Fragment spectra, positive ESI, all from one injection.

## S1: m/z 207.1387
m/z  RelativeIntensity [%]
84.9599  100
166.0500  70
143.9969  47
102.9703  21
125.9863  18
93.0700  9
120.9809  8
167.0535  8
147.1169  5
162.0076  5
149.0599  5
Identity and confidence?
Tentative composition C13H19O2+. Possibly formed in the source. Much of the strong signal is not assigned to this ion. Retention 3.3 min.

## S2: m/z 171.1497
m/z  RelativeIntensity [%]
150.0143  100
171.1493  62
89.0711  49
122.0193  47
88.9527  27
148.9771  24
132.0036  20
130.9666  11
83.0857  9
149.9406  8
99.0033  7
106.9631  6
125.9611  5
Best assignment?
Tentative composition C9H19N2O+. The call may need more than this one scan. Much of the strong signal is not assigned to this ion. Retention 3.3 min.

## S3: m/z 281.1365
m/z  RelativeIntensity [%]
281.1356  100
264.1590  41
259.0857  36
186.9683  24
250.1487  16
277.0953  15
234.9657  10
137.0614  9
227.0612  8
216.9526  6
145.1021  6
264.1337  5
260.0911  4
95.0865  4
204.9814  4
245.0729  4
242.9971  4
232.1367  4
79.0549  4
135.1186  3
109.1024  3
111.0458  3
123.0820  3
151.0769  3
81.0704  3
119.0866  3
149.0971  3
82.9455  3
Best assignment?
Ion formula C13H22NaO5+; adduct and structure open. A better scan would help confirm this. Much of the strong signal is not assigned to this ion. Retention 3.5 min.

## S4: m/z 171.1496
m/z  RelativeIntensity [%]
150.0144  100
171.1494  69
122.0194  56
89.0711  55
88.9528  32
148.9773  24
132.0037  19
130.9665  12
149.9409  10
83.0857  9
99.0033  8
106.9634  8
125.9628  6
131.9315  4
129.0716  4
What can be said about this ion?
Tentative composition C9H19N2O+. The call may need more than this one scan. Much of the strong signal is not assigned to this ion. Retention 3.4 min.

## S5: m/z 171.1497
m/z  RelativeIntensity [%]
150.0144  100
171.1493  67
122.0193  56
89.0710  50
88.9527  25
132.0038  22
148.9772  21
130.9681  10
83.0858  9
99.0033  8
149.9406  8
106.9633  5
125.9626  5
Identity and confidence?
Tentative composition C9H19N2O+. The call may need more than this one scan. Much of the strong signal is not assigned to this ion. Retention 3.5 min.

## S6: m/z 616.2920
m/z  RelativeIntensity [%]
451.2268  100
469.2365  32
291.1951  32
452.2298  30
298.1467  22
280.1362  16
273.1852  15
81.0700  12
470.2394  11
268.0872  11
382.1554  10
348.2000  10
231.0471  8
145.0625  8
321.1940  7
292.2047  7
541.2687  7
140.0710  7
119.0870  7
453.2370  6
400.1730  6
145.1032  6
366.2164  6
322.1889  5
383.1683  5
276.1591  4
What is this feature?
Low-mass fragments fit 140.0710 C7H10NO2+, 81.0700 C6H9+. Retention 3.4 min.

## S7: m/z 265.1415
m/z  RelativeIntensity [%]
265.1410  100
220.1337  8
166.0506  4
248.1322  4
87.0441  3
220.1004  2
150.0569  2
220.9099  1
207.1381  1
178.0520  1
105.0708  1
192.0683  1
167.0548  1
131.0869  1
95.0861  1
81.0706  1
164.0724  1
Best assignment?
Ion formula C13H22NaO4+; adduct and structure open. Another ion of the same compound would help confirm this. Retention 3.6 min.

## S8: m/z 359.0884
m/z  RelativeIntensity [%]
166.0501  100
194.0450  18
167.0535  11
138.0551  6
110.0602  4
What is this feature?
Candidate ion formulas, none certain: C12H20N2NaO7S+, score 0.45. Low-mass fragments fit 138.0551 C7H8NO2+. Retention 3.6 min.

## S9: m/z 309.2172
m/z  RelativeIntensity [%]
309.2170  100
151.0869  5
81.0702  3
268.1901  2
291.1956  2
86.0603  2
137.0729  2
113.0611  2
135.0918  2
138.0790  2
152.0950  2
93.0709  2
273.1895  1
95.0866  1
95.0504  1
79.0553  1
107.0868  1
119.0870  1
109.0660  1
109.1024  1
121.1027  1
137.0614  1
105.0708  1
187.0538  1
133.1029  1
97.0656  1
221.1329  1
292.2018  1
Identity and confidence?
Candidate ion formulas, none certain: C17H29N2O3+, score 0.14. Low-mass fragments fit 151.0869 C8H11N2O+, 135.0918 C8H11N2+, 105.0708 C8H9+, 97.0656 C6H9O+, 86.0603 C4H8NO+, 81.0702 C6H9+. Retention 3.5 min.

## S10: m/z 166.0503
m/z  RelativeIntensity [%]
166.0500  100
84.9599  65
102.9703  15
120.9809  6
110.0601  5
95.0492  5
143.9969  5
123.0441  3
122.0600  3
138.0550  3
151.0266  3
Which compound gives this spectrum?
Tentative composition C8H8NO3+. Possibly formed in the source. Retention 3.5 min.

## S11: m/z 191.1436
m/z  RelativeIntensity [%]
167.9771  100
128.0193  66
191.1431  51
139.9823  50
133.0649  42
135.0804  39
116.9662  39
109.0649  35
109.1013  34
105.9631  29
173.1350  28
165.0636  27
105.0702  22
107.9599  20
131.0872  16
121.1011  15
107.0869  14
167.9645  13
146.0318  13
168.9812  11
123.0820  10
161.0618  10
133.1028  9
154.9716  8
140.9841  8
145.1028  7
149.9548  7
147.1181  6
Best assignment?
Ion formula C13H19O+; adduct and structure open. Much of the strong signal is not assigned to this ion. Retention 3.3 min.

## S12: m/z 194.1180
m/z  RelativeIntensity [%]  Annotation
194.1178  100  C11H16NO2+ precursor
135.0442  48  C8H7O2+ (loss of C3H9N)
113.9638  18
178.0500  13
131.9745  9
150.0552  9  C8H8NO2+ (loss of C3H8)
81.0701  8  C6H9+ (loss of C5H7NO2)
93.0700  8  C7H9+ (loss of C4H7NO2)
166.0501  7
121.1013  6
110.0603  6  C6H8NO+ (loss of C5H8O)
137.0963  5  C9H13O+ (loss of C2H3NO)
136.0476  5
149.1328  4
135.1168  4  C10H15+ (loss of CHNO2)
107.0856  4  C8H11+ (loss of C3H5NO2)
177.1275  4
79.0546  4  C6H7+ (loss of C5H9NO2)
107.0492  3  C7H7O+ (loss of C4H9NO)
89.0599  3
159.1169  3
95.0857  3  C7H11+ (loss of C4H5NO2)
133.1014  3  C10H13+ (loss of CH3NO2)
95.0492  3  C6H7O+ (loss of C5H9NO)
91.0543  3  C7H7+ (loss of C4H9NO2)
151.0520  3
122.0601  2  C7H8NO+ (loss of C4H8O)
149.0472  2
Identity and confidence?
Tentative composition C11H16NO2+. Retention 3.4 min.

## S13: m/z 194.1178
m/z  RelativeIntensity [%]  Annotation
194.1177  100  C11H16NO2+ precursor
135.0442  49  C8H7O2+ (loss of C3H9N)
113.9638  17
178.0500  13
150.0552  9  C8H8NO2+ (loss of C3H8)
131.9744  9
166.0501  8
136.0476  5
110.0601  5  C6H8NO+ (loss of C5H8O)
107.0492  4  C7H7O+ (loss of C4H9NO)
81.0701  4  C6H9+ (loss of C5H7NO2)
95.0492  3  C6H7O+ (loss of C5H9NO)
93.0699  3  C7H9+ (loss of C4H7NO2)
133.1012  2  C10H13+ (loss of CH3NO2)
Annotation?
Likely formula C11H15NO2 ([M+H]+, ion C11H16NO2+). Retention 3.6 min.

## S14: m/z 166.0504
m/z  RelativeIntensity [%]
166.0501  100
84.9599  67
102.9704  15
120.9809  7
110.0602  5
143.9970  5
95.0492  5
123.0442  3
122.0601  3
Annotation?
Likely calcium adduct ion: CaC2H12N3O3+. Retention 3.6 min.

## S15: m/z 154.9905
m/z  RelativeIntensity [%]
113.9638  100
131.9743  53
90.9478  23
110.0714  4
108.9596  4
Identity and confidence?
Reads as inorganic or metal-containing ion. Retention 3.4 min.

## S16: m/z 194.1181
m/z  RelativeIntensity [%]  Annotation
194.1178  100  C11H16NO2+ precursor
135.0442  50  C8H7O2+ (loss of C3H9N)
113.9639  17
178.0501  11
150.0551  8  C8H8NO2+ (loss of C3H8)
131.9744  8
166.0502  7
110.0602  5  C6H8NO+ (loss of C5H8O)
136.0476  5
107.0492  4  C7H7O+ (loss of C4H9NO)
95.0492  3  C6H7O+ (loss of C5H9NO)
89.0598  2
Annotation?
Likely formula C11H15NO2 ([M+H]+, ion C11H16NO2+). Retention 3.5 min.

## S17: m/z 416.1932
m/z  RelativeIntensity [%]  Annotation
207.1382  100  C13H19O2+
147.1170  43  C11H15+
171.1170  41  C13H15+
93.0700  35  C7H9+
225.1487  24  C13H21O3+ (loss of C6H9NO6)
189.1275  20  C13H17O+
79.0545  18  C6H7+
133.1015  17  C10H13+
208.1414  16
363.1452  15  C19H23O7+ (loss of 2 H2O + NH3)
105.0701  15  C8H9+
91.0544  12  C7H7+
129.0702  11  C10H9+
161.1328  10  C12H17+
145.1013  9  C11H13+
161.0968  8  C11H13O+
107.0855  8  C8H11+
172.1204  7
81.0700  7  C6H9+
157.0157  7
148.1221  6
190.1339  5
119.0869  5
123.0822  5
95.0865  5  C7H11+
226.1554  5
143.0877  5
83.0864  5  C6H11+
Annotation?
Likely formula C19H26O9 ([M+NH4]+, ion C19H30NO9+). A better scan would help confirm this. Retention 3.3 min.
Possible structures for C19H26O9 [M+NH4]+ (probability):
- CC(C)c1ccc(COC2OC(COC(=O)CC(=O)O)C(O)C(O)C2O)cc1 (in silico) 11%
- not listed 89%

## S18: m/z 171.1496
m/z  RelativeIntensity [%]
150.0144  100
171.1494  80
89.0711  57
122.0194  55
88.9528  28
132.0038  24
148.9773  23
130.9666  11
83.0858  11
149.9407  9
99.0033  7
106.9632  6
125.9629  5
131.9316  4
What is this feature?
Tentative composition C9H19N2O+. The call may need more than this one scan. Much of the strong signal is not assigned to this ion. Retention 3.6 min.

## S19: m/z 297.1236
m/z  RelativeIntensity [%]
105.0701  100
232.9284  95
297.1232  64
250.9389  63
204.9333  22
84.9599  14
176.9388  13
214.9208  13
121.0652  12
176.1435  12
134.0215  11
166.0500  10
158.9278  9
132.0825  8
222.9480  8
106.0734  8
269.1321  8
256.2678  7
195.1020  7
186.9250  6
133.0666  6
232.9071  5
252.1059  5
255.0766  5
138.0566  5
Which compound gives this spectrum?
Tentative composition C17H17N2O3+. Much of the strong signal is not assigned to this ion. Retention 3.5 min.

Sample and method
Sample origin: Zea mays
Mass spectrometer: Q-Exactive
Study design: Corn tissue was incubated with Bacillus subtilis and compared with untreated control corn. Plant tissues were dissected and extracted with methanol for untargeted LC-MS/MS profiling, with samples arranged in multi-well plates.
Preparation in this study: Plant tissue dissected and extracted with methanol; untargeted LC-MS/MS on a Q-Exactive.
Treatment: untreated control
Material: corn plant tissue
Extract: methanol
Dataset: Corn-Bacillus Interaction V
Keywords: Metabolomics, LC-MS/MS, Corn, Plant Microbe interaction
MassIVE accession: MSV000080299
